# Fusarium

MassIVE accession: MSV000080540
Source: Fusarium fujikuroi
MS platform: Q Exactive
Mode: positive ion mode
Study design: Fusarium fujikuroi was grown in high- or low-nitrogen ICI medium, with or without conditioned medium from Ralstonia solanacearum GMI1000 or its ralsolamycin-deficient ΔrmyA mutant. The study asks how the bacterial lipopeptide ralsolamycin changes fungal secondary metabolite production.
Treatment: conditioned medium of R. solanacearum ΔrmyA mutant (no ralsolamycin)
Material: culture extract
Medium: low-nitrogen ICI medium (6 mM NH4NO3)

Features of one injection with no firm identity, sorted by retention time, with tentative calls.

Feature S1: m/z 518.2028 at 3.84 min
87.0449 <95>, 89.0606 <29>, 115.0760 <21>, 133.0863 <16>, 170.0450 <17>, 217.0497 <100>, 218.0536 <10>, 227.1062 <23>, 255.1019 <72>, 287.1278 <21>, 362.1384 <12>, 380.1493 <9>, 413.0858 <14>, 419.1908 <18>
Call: Low-mass fragments fit 133.0863 C6H13O3+, 115.0760 C6H11O2+, 89.0606 C4H9O2+, 87.0449 C4H7O2+. Commonly read as 133.0863 (polyethylene glycol unit), 89.0606 (polyethylene glycol unit), though other structures fit. Formula: undetermined. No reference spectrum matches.

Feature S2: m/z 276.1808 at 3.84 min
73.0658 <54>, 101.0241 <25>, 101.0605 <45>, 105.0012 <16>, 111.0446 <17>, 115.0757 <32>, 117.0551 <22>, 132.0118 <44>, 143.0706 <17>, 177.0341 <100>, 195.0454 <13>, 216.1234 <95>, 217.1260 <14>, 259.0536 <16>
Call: Ion formula probably C13H26NO5+. The call may need more than this one scan.

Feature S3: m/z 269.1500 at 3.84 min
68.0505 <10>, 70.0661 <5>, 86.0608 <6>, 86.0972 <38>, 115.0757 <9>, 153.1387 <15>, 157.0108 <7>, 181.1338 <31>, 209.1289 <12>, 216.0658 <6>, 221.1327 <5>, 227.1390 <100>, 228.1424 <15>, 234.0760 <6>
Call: Precursor loses C2H4O2 to 209.1289. Assigned ions: 227.1390 C11H19N2O3+, 209.1289 C11H17N2O2+, 181.1338 C10H17N2O+, 153.1387 C9H17N2+, 86.0972 C5H12N+, 68.0505 C4H6N+. Ion C13H21N2O4+, likely [M+H]+ of C13H20N2O4; structure open.
Candidates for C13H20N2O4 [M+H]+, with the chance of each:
  Nigrosporaamide B, CC(=O)OC1CC2C(=O)NC(CC(C)C)C(=O)N2C1 10%
  something else 90%

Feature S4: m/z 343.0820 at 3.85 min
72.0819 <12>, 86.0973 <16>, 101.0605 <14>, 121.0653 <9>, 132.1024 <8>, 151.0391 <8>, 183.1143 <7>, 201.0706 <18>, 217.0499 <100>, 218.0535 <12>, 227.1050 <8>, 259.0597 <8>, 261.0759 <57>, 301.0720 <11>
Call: Precursor loses C2H2O to 301.0720. Low-mass fragments fit 132.1024 C6H14NO2+, 121.0653 C8H9O+, 101.0605 C5H9O2+, 86.0973 C5H12N+. Commonly read as 86.0973 (leucine or isoleucine immonium), though other structures fit. Formula: undetermined. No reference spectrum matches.

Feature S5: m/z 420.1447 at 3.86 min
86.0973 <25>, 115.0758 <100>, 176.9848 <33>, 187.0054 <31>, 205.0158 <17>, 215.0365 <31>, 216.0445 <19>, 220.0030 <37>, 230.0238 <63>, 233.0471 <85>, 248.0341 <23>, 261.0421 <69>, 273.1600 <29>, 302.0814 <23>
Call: Low-mass fragments fit 115.0758 C6H11O2+, 86.0973 C5H12N+. Commonly read as 86.0973 (leucine or isoleucine immonium), though other structures fit. Formula: undetermined. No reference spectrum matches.

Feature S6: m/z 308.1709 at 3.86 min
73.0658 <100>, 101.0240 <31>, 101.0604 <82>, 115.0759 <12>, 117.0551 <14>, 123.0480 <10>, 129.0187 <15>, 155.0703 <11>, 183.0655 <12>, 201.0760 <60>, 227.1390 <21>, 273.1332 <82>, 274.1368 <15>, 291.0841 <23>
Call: Main product ions: 101.0604 C5H9O2+, 73.0658 C4H9O+. Ion formula probably C13H26NO7+.

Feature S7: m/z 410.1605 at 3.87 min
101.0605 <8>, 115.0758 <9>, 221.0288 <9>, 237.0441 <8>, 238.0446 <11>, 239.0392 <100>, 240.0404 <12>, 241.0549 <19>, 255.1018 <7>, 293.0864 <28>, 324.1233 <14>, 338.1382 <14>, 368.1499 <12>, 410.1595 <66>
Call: Low-mass fragments fit 115.0758 C6H11O2+, 101.0605 C5H9O2+. Formula: undetermined. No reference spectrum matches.

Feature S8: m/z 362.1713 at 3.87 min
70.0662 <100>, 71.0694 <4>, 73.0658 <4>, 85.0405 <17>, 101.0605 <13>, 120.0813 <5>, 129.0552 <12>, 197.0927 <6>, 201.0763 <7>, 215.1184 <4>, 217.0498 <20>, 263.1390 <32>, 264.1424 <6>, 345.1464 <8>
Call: Fragments: 263.1390 C14H19N2O3+, 217.0498 C12H9O4+, 70.0662 C4H8N+. Ion C18H24N3O5+, likely [M+H]+ of C18H23N3O5; structure open.

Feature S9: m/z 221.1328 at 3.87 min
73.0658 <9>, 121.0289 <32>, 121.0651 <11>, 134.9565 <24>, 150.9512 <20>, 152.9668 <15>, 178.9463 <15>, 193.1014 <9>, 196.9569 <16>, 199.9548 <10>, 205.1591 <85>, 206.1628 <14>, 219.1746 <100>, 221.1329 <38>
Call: Low-mass fragments fit 73.0658 C4H9O+. Formula: undetermined. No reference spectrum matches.

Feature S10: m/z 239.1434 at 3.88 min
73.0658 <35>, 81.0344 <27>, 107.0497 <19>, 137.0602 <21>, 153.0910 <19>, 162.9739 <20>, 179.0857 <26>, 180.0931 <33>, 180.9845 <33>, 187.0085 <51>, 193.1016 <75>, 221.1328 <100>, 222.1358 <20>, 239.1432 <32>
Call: Precursor loses H2O to 221.1328, C2H6O to 193.1016. Peaks explained: 221.1328 C17H17+, 193.1016 C15H13+, 73.0658 C4H9O+. Ion formula probably C17H19O+.

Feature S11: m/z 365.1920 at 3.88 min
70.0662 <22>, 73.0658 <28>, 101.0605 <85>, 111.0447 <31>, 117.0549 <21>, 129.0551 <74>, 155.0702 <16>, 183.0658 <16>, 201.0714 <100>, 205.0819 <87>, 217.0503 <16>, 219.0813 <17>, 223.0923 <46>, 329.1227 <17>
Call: Low-mass fragments fit 129.0551 C6H9O3+, 117.0549 C5H9O3+, 111.0447 C6H7O2+, 101.0605 C5H9O2+, 73.0658 C4H9O+. Formula: undetermined. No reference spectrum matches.

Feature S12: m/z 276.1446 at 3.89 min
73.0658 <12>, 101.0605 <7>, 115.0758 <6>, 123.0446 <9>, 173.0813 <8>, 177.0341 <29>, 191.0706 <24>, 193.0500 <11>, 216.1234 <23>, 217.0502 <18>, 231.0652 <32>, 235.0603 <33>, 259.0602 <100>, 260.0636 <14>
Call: Precursor loses C2H4O2 to 216.1234, C8H13NO5 to 73.0658. Ion formula probably C12H22NO6+. The call may need more than this one scan. Much of the strong signal is not assigned to this ion.

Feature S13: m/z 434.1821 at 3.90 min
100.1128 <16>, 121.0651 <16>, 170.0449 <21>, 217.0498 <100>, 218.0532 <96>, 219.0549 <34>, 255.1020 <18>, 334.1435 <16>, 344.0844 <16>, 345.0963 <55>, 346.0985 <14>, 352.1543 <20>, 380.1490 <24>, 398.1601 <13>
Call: Low-mass fragments fit 121.0651 C8H9O+, 100.1128 C6H14N+. Formula: undetermined. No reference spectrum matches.

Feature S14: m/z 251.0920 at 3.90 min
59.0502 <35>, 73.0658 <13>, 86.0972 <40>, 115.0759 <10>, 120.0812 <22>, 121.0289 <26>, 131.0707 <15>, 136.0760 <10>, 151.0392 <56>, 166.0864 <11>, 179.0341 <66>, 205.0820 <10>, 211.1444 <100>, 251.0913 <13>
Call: Low-mass fragments fit 131.0707 C6H11O3+, 120.0812 C8H10N+, 115.0759 C6H11O2+, 86.0972 C5H12N+, 73.0658 C4H9O+. Commonly read as 120.0812 (phenylalanine immonium), 86.0972 (leucine or isoleucine immonium), though other structures fit. Formula: undetermined. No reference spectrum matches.

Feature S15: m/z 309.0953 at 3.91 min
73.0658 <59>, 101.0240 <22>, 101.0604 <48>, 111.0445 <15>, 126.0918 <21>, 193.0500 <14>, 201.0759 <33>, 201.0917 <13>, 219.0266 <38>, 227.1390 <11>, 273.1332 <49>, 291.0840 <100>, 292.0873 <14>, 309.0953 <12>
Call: Ion formula probably C13H18NaO7+. This ion alone may not settle the call.

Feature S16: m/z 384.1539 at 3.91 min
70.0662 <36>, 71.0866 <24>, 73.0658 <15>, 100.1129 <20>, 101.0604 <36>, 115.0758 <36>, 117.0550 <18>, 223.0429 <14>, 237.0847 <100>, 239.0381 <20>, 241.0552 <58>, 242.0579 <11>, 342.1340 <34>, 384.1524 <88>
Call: Ion formula probably C18H23N3NaO5+. This ion alone may not settle the call.

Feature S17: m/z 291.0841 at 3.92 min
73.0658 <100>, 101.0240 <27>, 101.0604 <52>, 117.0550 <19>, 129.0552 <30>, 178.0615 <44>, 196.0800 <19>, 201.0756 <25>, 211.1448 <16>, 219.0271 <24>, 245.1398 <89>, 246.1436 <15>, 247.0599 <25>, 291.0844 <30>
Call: Low-mass fragments fit 129.0552 C6H9O3+, 117.0550 C5H9O3+, 101.0604 C5H9O2+, 101.0240 C4H5O3+, 73.0658 C4H9O+. Formula: undetermined. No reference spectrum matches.

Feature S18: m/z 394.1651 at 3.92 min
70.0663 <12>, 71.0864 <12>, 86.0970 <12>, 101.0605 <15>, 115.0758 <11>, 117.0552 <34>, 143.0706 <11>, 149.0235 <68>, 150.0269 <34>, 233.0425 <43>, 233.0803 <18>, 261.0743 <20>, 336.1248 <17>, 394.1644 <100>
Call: Low-mass fragments fit 117.0552 C5H9O3+, 115.0758 C6H11O2+, 101.0605 C5H9O2+, 86.0970 C5H12N+, 71.0864 C5H11+. Commonly read as 86.0970 (leucine or isoleucine immonium), though other structures fit. Formula: undetermined. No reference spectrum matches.

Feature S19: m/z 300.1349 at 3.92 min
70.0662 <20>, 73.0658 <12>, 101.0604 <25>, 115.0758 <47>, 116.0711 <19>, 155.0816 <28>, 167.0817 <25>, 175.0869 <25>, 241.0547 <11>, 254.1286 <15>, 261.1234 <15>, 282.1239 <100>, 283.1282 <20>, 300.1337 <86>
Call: Ranked ion formulas (unconfirmed): C16H18N3O3+ (score 0.76, explains 82%). Top candidate: [M+H]+ of C16H17N3O3. Under C16H18N3O3+: main product ions: 282.1239 C16H16N3O2+, 175.0869 C10H11N2O+, 167.0817 C8H11N2O2+, 155.0816 C7H11N2O2+, 115.0758 C6H11O2+, 101.0604 C5H9O2+. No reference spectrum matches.

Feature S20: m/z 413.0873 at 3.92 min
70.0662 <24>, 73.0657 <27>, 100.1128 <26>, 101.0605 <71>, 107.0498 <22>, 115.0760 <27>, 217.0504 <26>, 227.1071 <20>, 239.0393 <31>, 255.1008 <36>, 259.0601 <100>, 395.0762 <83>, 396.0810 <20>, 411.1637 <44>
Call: Low-mass fragments fit 115.0760 C6H11O2+, 107.0498 C7H7O+, 101.0605 C5H9O2+, 100.1128 C6H14N+, 73.0657 C4H9O+. Ranked ion formulas (unconfirmed): C13H21N2O11S+ (score 0.12, explains 78%). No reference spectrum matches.

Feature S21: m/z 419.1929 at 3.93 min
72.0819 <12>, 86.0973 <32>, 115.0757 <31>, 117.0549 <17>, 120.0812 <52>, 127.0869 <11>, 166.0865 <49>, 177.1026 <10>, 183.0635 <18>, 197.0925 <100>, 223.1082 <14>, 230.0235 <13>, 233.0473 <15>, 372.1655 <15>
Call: Low-mass fragments fit 120.0812 C8H10N+, 117.0549 C5H9O3+, 115.0757 C6H11O2+, 86.0973 C5H12N+. Commonly read as 120.0812 (phenylalanine immonium), 86.0973 (leucine or isoleucine immonium), though other structures fit. Formula: undetermined. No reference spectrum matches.

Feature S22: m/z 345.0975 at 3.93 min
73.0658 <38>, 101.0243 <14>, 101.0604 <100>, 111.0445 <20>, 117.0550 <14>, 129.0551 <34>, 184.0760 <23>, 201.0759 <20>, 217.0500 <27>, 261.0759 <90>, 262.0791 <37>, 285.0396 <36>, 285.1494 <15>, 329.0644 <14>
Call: Low-mass fragments fit 129.0551 C6H9O3+, 117.0550 C5H9O3+, 111.0445 C6H7O2+, 101.0604 C5H9O2+, 101.0243 C4H5O3+, 73.0658 C4H9O+. Formula: undetermined. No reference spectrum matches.

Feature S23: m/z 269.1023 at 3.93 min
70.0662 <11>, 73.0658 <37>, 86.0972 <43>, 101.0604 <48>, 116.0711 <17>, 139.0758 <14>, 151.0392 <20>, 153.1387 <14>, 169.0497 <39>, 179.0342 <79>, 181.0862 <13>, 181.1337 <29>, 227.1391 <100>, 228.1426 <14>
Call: Low-mass fragments fit 116.0711 C5H10NO2+, 101.0604 C5H9O2+, 86.0972 C5H12N+, 73.0658 C4H9O+, 70.0662 C4H8N+. Commonly read as 86.0972 (leucine or isoleucine immonium), though other structures fit. Formula: undetermined. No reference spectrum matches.

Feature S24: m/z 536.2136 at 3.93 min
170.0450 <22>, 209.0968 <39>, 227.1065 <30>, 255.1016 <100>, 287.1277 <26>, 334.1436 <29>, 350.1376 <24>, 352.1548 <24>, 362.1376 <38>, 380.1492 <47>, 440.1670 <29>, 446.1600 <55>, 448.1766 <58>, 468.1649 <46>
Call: Formula: undetermined. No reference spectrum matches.

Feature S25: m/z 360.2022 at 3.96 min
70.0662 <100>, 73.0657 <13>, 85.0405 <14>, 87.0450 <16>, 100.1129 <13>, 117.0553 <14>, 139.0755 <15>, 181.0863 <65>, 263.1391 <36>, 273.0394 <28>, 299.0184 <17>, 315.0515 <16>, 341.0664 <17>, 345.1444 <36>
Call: Low-mass fragments fit 117.0553 C5H9O3+, 100.1129 C6H14N+, 87.0450 C4H7O2+, 85.0405 C3H5N2O+, 73.0657 C4H9O+, 70.0662 C4H8N+. Commonly read as 70.0662 (proline immonium), though other structures fit. Formula: undetermined. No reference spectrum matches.

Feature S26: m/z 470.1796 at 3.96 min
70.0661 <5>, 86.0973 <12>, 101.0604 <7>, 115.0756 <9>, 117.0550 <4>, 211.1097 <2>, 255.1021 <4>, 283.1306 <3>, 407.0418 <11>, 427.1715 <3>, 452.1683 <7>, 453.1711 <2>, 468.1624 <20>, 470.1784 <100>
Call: Low-mass fragments fit 117.0550 C5H9O3+, 101.0604 C5H9O2+, 86.0973 C5H12N+, 70.0661 C4H8N+. Commonly read as 86.0973 (leucine or isoleucine immonium), 70.0661 (proline immonium), though other structures fit. Formula: undetermined. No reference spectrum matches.

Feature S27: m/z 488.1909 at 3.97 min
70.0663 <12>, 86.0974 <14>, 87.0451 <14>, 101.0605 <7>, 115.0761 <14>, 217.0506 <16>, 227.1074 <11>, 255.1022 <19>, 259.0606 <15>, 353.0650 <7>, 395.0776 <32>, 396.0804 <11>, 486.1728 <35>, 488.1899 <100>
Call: Low-mass fragments fit 115.0761 C6H11O2+, 101.0605 C5H9O2+, 87.0451 C4H7O2+, 86.0974 C5H12N+. Commonly read as 86.0974 (leucine or isoleucine immonium), though other structures fit. Formula: undetermined. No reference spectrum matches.

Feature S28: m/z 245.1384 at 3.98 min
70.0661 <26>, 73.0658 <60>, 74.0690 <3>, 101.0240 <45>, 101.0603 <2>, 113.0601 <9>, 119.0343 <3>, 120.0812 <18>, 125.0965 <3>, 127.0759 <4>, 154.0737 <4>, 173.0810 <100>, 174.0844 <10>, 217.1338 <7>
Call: Low-mass fragments fit 120.0812 C8H10N+, 113.0601 C6H9O2+, 101.0240 C4H5O3+, 73.0658 C4H9O+, 70.0661 C4H8N+. Commonly read as 120.0812 (phenylalanine immonium), 70.0661 (proline immonium), though other structures fit. Formula: undetermined. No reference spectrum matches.

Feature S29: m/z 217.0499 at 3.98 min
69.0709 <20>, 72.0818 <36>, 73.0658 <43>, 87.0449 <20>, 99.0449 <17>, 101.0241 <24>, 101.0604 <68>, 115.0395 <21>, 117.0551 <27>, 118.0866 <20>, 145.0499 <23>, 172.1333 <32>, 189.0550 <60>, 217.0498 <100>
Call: Precursor loses CO to 189.0550. Low-mass fragments fit 101.0241 C4H5O3+, 99.0449 C5H7O2+, 87.0449 C4H7O2+, 73.0658 C4H9O+, 72.0818 C4H10N+. Formula: undetermined. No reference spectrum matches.
